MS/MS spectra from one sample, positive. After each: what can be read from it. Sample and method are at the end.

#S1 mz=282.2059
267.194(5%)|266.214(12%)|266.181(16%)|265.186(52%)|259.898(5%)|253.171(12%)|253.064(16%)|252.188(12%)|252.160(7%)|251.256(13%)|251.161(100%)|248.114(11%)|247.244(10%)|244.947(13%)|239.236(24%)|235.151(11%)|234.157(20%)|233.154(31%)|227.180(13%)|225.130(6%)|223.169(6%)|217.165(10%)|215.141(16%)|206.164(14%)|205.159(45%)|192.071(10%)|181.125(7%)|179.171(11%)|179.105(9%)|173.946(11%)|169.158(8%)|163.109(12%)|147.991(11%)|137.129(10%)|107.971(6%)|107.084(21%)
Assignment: Fragments: 233.154 C15H21O2+, 205.159 C14H21O+, 179.105 C11H15O2+. Ion formula probably C16H28NO3+. Much of the strong signal is not assigned to this ion. It comes off at 340 s.

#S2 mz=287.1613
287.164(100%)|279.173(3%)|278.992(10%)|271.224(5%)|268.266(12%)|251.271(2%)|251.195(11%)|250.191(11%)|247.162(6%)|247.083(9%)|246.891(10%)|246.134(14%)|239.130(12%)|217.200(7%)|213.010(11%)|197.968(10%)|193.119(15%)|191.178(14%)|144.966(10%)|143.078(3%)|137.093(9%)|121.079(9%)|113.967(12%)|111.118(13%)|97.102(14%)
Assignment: Ion formula probably C16H24NaO3+. This ion alone may not settle the call. It comes off at 341 s.

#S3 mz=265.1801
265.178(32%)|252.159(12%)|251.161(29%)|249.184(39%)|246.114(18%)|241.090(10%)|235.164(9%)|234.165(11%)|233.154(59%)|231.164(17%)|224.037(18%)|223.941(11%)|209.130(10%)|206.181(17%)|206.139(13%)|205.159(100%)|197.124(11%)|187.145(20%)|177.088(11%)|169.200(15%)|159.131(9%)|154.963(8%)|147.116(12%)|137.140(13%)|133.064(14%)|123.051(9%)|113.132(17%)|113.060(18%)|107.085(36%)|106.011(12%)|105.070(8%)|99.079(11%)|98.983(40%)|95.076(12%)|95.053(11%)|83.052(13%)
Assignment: Precursor loses CH4O to 233.154, C2H4O2 to 205.159. Fragment formulas: 233.154 C15H21O2+, 205.159 C14H21O+, 133.064 C9H9O+, 113.132 C8H17+, 113.060 C6H9O2+, 107.085 C8H11+. Ion formula probably C16H25O3+. It comes off at 341 s.

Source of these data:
Organism or sample type: Homo sapiens
Instrument: maXis
This injection: material: saliva; method: C18 reverse phase, ESI positive, maXis; clinical group: severe dental caries; extract: methanol-water (4:1); dentition stage: Mixed
Study: Children Saliva
Keywords: Saliva Childhood Caries Health
Accession: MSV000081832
